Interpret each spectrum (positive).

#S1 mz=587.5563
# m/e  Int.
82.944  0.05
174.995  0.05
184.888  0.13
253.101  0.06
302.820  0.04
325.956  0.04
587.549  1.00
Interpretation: Ion formula C36H72N2NaO2+; adduct and structure open. Another ion of the same compound would help confirm this. RT 581 s.

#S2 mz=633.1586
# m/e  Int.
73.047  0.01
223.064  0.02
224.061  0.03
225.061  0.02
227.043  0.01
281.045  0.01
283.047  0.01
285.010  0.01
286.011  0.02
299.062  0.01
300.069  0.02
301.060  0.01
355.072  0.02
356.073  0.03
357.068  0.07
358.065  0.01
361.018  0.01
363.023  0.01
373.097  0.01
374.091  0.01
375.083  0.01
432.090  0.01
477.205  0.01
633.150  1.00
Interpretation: Likely siloxane background ion. This scan alone may not settle the call. (p = 0.93). RT 541 s.

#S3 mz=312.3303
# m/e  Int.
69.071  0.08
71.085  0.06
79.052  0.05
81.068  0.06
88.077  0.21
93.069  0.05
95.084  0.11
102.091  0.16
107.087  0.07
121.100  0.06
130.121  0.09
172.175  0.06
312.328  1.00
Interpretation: Best ion formula, uncertain: C20H42NO+. This scan alone may not settle the call. (p = 0.64). RT 550 s.
Possible structures for C20H41NO [M+H]+ (probability): Icosanamide, CCCCCCCCCCCCCCCCCCCC(N)=O 13% | none of these 87%

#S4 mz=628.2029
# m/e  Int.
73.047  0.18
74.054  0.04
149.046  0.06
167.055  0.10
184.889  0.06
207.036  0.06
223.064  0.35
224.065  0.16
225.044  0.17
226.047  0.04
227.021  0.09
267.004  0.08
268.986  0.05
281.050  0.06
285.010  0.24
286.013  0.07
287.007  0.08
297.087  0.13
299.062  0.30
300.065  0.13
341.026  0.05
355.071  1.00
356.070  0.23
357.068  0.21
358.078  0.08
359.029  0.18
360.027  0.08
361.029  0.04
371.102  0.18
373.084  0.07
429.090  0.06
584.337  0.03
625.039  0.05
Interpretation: Likely siloxane background ion. This scan alone may not settle the call. (p = 0.90). RT 541 s.

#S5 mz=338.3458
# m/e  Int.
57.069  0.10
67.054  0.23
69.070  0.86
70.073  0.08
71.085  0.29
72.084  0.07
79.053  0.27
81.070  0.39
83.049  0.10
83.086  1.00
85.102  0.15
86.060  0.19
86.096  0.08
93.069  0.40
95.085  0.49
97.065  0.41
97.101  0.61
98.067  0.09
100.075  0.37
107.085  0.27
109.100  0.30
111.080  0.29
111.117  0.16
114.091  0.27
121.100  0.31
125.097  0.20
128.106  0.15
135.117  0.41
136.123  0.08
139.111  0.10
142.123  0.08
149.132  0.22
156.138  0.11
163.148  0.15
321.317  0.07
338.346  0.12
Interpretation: Assigned ions: 97.101 C7H13+, 95.085 C7H11+, 83.086 C6H11+, 69.070 C5H9+. Likely the lipid FA 22:1 amide (C22H43NO, [M+H]+). (p = 0.83). RT 582 s.

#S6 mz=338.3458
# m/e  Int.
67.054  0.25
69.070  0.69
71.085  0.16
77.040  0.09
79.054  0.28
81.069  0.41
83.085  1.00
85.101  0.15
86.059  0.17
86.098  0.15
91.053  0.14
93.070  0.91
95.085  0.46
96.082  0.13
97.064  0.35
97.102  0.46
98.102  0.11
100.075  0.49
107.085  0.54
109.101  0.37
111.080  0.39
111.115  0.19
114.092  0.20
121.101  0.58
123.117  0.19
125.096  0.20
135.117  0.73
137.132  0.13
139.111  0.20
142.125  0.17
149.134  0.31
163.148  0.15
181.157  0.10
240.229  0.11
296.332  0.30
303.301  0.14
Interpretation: Losses from the precursor: C2H2O to 296.332. C22H44NO+; most likely C22H43NO as [M+H]+. No structure assigned. This scan alone may not settle the call. (p = 0.83). RT 551 s.

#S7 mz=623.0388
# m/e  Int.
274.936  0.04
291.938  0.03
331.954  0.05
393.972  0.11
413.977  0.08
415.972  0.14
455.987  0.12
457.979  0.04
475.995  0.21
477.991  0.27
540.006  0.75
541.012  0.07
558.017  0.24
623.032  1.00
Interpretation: Likely inorganic or metal-containing ion. This scan alone may not settle the call. (p = 0.77). RT 567 s.

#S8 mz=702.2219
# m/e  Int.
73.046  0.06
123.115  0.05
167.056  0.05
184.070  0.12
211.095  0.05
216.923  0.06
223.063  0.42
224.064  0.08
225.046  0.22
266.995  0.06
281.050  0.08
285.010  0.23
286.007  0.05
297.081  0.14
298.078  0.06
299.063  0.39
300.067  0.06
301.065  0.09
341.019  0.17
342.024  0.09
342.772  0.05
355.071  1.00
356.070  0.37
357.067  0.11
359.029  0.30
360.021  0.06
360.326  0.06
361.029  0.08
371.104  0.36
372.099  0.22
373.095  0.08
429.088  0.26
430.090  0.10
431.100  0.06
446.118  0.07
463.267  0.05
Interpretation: Likely siloxane background ion. (p = 0.95). RT 571 s.

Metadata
Sample origin: Homo sapiens
Acquired on: maXis
Preparation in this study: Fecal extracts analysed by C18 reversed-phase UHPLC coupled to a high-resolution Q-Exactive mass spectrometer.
Clinical group: ulcerative colitis
Material: feces
Project: IBD Severity Part 2 Human Samples
Accession: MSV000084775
